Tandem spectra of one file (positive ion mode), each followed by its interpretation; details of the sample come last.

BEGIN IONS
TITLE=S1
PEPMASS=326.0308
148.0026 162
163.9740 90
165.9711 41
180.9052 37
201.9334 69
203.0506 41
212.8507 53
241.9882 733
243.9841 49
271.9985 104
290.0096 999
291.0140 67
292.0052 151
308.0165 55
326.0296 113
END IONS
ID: Ion C8H17KNO8S+, likely [M+K]+ of C8H17NO8S; structure open. Class: Organic sulfonic acids and derivatives. Another ion of the same compound would help confirm this. Estimated probability 0.87. tR 0.2 min.
Peaks: 163.9740: C5H3KNO3+ | 241.9882: C7H9KNO4S+ | 271.9985: C8H11KNO5S+ | 290.0096: C8H13KNO6S+ | 326.0296: C8H17KNO8S+ precursor

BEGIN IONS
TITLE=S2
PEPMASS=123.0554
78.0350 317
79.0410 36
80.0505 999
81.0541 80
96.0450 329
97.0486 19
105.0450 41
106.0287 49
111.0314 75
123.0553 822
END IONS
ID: The ion is C6H7N2O+. This scan alone may not settle the call. tR 0.3 min.

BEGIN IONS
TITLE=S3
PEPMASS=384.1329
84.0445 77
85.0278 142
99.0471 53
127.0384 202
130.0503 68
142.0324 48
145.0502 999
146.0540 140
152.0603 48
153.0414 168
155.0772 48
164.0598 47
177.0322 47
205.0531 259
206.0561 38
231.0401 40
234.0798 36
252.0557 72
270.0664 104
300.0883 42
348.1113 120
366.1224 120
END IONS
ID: Losses from the precursor: H2O to 366.1224, 2 H2O to 348.1113. Low-mass fragments fit 130.0503 C5H8NO3+, 85.0278 C4H5O2+, 84.0445 C4H6NO+. tR 0.5 min.

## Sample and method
Organism or sample type: Mus musculus
Acquired on: impact
Method: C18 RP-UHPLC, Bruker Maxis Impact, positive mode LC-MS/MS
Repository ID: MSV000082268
